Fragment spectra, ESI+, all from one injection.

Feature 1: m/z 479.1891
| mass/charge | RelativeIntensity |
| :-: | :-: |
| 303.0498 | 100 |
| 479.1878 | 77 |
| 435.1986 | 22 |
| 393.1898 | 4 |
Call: Neutral losses: CO2 to 435.1986. Ion formula C22H32NaO10+; adduct and structure open. This scan alone may not settle the call. It comes off at 303 s.

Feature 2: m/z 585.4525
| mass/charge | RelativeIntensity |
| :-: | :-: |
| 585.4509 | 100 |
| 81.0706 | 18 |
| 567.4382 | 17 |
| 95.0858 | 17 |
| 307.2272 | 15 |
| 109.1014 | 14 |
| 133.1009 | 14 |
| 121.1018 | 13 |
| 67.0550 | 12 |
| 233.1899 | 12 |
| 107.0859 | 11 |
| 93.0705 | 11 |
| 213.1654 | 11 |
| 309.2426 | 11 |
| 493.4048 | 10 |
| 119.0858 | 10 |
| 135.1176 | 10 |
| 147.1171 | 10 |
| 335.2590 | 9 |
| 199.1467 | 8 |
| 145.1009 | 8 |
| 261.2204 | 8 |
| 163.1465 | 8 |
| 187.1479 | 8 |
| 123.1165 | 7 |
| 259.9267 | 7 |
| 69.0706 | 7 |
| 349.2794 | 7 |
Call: Ion formula probably C37H61O5+. It comes off at 341 s.

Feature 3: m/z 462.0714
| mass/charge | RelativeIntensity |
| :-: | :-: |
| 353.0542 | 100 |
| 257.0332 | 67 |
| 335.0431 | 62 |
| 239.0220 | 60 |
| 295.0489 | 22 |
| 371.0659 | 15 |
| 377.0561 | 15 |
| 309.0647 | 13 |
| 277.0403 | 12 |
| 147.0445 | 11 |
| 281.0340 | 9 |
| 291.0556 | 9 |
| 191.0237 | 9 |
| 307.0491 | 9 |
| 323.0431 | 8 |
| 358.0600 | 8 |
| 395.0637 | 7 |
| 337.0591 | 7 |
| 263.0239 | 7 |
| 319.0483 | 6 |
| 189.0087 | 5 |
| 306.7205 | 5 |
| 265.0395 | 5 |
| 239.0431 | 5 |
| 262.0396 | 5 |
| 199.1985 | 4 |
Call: Formula: undetermined. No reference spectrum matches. It comes off at 297 s.

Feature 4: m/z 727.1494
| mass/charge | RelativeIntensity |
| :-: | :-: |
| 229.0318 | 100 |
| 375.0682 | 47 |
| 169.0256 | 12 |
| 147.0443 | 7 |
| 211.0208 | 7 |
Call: Ion formula probably C32H32NaO18+. It comes off at 321 s.
Structure candidates for C16H16O9 [2M+Na]+, most likely first: COC(=O)CC(C(=O)O)C(OC(=O)C=Cc1ccc(O)cc1)C(=O)O, p=0.18 | COC(=O)C(CC(=O)O)C(OC(=O)C=Cc1ccc(O)cc1)C(=O)O (in silico), p=0.07 | not listed, p=0.75

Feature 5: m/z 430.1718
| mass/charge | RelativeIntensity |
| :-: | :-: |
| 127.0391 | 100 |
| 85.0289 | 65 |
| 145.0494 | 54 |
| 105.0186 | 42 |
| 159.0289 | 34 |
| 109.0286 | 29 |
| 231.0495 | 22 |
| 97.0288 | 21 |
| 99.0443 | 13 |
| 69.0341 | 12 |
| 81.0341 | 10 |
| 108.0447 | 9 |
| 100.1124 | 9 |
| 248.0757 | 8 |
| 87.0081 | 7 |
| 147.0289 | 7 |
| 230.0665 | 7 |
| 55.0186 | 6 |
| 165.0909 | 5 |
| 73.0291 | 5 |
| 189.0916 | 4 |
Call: [M+NH4]+ of C19H24O10; a weak lead is C=CCc1ccc(OC2OC(COC(=O)CC(=O)O)C(O)C(O)C2O)c(OC)c1 or something close to it. It comes off at 330 s.
Structure candidates for C19H24O10 [M+NH4]+, most likely first: C=CCc1ccc(OC2OC(COC(=O)CC(=O)O)C(O)C(O)C2O)c(OC)c1, p=0.26 | not listed, p=0.74

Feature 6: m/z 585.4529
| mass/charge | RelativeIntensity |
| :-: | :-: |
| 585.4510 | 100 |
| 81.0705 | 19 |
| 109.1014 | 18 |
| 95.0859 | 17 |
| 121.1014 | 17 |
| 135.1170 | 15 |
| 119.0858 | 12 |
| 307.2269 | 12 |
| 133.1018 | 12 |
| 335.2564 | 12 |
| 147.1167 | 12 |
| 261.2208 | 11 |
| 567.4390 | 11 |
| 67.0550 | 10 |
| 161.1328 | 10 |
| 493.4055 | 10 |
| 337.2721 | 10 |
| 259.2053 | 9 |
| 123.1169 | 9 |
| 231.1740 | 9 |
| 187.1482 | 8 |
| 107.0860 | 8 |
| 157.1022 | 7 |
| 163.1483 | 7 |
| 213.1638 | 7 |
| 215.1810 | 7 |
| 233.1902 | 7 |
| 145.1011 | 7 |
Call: Ion formula probably C37H61O5+. It comes off at 342 s.

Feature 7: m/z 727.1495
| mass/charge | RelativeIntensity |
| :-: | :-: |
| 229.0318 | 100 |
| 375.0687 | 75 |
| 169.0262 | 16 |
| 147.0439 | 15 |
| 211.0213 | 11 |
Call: Ion formula probably C32H32NaO18+. It comes off at 320 s.

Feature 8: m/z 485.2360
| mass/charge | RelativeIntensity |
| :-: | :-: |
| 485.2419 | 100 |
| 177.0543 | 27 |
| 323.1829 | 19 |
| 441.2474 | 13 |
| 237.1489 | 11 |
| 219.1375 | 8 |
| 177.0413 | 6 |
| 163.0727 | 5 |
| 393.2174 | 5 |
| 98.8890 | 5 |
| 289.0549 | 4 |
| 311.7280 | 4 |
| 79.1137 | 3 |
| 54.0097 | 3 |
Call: Neutral losses: CO2 to 441.2474, C6H10O5 to 323.1829. Formula: undetermined. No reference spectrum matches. It comes off at 303 s.

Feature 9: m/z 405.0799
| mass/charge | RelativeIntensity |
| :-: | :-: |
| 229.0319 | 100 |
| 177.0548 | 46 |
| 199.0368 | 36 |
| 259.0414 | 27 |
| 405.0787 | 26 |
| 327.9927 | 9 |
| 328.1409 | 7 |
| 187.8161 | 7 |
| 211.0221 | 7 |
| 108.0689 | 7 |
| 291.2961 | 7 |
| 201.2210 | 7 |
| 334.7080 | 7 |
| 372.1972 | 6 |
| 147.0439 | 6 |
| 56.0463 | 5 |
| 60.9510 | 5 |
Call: Likely formula C17H18O10 ([M+Na]+, ion C17H18NaO10+). This scan alone may not settle the call. It comes off at 326 s.
Structure candidates for C17H18O10 [M+Na]+, most likely first: COC(=O)C(O)C1OC(=O)C(O)C1OC(=O)C=Cc1ccc(O)c(OC)c1, p=0.09 | COC(=O)C(CC(=O)O)C(OC(=O)C=Cc1ccc(O)c(OC)c1)C(=O)O (in silico), p=0.07 | not listed, p=0.84

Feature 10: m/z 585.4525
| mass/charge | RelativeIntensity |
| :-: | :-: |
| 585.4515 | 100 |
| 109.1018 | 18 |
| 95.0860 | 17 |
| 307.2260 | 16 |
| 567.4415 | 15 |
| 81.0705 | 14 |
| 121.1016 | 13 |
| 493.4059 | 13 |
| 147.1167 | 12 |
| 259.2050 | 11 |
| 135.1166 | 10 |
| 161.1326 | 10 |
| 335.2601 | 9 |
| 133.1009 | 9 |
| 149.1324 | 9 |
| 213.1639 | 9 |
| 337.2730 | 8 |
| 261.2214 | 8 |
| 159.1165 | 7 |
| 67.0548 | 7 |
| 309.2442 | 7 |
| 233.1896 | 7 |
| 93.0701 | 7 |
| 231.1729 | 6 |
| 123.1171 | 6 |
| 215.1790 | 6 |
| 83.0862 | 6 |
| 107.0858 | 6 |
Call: Neutral losses: H2O to 567.4415. Main product ions: 567.4415 C37H59O4+, 109.1018 C8H13+, 95.0860 C7H11+. Ion formula probably C37H61O5+. It comes off at 348 s.

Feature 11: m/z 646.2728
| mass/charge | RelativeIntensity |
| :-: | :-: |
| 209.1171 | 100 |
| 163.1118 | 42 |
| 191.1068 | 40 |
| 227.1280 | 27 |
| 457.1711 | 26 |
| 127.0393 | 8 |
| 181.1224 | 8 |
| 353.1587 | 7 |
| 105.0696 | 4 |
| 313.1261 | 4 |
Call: Ion formula probably C35H40N3O9+. This scan alone may not settle the call. It comes off at 314 s.
Structure candidates for C35H39N3O9 [M+H]+, most likely first: COc1cc(C=CC(=O)NCCCN(CCCCNC(=O)C=Cc2ccc(O)c(O)c2)C(=O)C=Cc2ccc(O)c(O)c2)ccc1O, p=0.12 | COc1cc(C=CC(=O)NCCCCN(CCCNC(=O)C=Cc2ccc(O)c(O)c2)C(=O)C=Cc2ccc(O)c(O)c2)ccc1O (in silico), p=0.04 | not listed, p=0.84

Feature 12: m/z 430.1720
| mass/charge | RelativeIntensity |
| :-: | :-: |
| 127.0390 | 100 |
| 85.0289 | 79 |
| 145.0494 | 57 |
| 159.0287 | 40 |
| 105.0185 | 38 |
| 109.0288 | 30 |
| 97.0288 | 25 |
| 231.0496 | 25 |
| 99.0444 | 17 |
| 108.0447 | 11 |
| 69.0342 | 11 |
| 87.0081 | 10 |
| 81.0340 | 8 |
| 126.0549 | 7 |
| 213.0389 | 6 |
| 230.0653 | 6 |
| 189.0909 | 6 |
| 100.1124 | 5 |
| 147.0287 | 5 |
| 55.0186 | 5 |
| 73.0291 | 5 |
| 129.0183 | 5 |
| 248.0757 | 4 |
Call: Fragment formulas: 145.0494 C6H9O4+, 127.0390 C6H7O3+, 85.0289 C4H5O2+. [M+NH4]+ of C19H24O10; a weak lead is C=CCc1ccc(OC2OC(COC(=O)CC(=O)O)C(O)C(O)C2O)c(OC)c1 or something close to it. It comes off at 328 s.
Structure candidates for C19H24O10 [M+NH4]+, most likely first: C=CCc1ccc(OC2OC(COC(=O)CC(=O)O)C(O)C(O)C2O)c(OC)c1, p=0.26 | not listed, p=0.74

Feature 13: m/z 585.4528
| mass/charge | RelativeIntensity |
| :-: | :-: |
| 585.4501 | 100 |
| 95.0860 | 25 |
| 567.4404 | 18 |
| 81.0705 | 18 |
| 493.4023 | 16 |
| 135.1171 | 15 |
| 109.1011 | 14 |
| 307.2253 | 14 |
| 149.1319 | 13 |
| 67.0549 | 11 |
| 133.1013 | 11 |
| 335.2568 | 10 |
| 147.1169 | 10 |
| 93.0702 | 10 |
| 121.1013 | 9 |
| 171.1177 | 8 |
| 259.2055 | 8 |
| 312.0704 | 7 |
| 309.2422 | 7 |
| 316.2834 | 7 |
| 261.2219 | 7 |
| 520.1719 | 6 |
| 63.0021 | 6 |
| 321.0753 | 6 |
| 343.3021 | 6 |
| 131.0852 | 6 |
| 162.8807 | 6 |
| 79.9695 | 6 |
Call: Likely formula C37H60O5 ([M+H]+, ion C37H61O5+). It comes off at 340 s.

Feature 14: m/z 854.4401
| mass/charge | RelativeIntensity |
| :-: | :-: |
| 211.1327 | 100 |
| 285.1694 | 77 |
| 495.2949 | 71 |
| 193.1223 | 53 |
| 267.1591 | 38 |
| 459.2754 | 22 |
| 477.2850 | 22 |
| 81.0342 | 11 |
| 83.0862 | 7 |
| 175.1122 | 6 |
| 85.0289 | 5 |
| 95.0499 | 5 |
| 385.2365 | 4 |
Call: Fragments: 495.2949 C27H43O8+, 285.1694 C15H25O5+, 211.1327 C12H19O3+. Ion formula probably C39H68NO19+. It comes off at 330 s.

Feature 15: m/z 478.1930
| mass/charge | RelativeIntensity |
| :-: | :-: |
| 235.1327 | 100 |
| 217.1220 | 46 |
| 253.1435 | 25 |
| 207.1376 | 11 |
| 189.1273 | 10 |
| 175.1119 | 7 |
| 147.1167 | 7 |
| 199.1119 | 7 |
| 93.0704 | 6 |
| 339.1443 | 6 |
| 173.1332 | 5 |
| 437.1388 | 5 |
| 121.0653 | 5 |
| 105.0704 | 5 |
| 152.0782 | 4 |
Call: Ion formula probably C20H32NO12+. It comes off at 327 s.

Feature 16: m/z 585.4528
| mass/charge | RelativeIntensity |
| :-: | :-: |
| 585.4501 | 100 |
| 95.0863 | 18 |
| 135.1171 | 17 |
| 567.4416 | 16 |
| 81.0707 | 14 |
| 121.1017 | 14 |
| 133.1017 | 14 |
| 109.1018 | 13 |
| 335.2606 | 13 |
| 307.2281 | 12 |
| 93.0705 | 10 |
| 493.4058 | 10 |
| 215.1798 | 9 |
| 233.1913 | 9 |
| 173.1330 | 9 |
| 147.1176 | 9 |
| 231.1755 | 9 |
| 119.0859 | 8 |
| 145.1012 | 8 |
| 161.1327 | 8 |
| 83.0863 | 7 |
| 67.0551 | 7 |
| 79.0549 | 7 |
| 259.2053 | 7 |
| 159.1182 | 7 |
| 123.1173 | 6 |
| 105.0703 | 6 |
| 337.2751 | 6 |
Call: Neutral losses: H2O to 567.4416. Ion formula probably C37H61O5+. It comes off at 345 s.

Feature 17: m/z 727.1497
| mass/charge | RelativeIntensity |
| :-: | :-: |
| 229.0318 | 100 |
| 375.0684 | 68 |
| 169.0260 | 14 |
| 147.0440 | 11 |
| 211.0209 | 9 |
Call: Ion formula probably C32H32NaO18+. It comes off at 319 s.

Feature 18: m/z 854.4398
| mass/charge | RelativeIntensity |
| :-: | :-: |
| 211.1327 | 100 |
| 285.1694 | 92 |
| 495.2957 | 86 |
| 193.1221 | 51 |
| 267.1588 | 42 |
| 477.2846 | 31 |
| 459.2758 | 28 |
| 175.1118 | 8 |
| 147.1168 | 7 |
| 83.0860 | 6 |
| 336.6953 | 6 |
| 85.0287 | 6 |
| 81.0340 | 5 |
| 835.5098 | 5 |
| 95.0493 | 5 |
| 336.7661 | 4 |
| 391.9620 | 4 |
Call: Main product ions: 495.2957 C27H43O8+, 477.2846 C27H41O7+, 285.1694 C15H25O5+, 267.1588 C15H23O4+, 211.1327 C12H19O3+, 193.1221 C12H17O2+. Ion formula probably C39H68NO19+. It comes off at 332 s.

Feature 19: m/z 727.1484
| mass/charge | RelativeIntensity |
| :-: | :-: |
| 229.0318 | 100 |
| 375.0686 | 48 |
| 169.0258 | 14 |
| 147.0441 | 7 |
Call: Ion formula probably C32H32NaO18+. It comes off at 322 s.
Structure candidates for C16H16O9 [2M+Na]+, most likely first: COC(=O)CC(C(=O)O)C(OC(=O)C=Cc1ccc(O)cc1)C(=O)O, p=0.18 | COC(=O)C(CC(=O)O)C(OC(=O)C=Cc1ccc(O)cc1)C(=O)O (in silico), p=0.07 | not listed, p=0.75

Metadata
Species: Tradescantia pallida
MS platform: Orbitrap Fusion
Setting: botanical garden, adult live plants
Material: leaf
Title: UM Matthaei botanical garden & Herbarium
